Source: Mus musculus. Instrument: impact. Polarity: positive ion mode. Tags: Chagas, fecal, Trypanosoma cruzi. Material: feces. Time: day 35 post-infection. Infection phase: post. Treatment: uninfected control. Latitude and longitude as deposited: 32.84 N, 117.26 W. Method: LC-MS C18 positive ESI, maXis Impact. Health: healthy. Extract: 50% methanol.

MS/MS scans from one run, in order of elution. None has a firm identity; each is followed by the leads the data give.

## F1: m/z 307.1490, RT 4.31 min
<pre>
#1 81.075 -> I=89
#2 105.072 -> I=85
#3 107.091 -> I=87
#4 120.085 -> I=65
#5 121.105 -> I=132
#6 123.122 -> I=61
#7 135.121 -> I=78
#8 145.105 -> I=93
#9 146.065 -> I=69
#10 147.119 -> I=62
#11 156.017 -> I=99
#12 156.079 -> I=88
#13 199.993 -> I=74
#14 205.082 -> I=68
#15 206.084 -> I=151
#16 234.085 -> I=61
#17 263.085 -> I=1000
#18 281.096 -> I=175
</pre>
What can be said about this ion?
Formula candidates: C16H23N2O2S+ (51% of fragment height).

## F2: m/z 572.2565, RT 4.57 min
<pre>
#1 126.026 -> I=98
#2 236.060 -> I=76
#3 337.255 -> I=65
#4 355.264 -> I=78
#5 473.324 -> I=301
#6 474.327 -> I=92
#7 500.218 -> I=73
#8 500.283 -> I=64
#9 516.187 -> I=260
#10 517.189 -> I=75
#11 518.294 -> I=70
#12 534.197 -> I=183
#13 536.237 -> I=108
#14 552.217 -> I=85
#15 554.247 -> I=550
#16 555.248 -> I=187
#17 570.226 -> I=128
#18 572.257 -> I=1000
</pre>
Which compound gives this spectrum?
Precursor loses H2O to 554.247, 2 H2O to 536.237.

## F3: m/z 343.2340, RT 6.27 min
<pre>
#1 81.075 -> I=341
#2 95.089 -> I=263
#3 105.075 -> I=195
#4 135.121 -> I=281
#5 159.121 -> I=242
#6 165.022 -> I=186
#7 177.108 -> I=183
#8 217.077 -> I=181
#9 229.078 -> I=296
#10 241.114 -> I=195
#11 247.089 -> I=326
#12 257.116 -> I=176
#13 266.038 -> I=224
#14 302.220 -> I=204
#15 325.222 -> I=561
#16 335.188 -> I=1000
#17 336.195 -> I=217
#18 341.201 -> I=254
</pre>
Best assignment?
Precursor loses H2O to 325.222.

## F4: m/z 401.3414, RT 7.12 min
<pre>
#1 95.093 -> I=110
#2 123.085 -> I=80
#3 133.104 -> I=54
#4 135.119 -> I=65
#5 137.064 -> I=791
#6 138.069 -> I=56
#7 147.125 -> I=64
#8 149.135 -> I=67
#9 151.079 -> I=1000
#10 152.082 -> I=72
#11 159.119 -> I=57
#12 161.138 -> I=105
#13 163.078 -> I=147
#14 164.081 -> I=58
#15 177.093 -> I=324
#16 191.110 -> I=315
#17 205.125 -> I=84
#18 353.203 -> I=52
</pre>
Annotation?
No annotation.
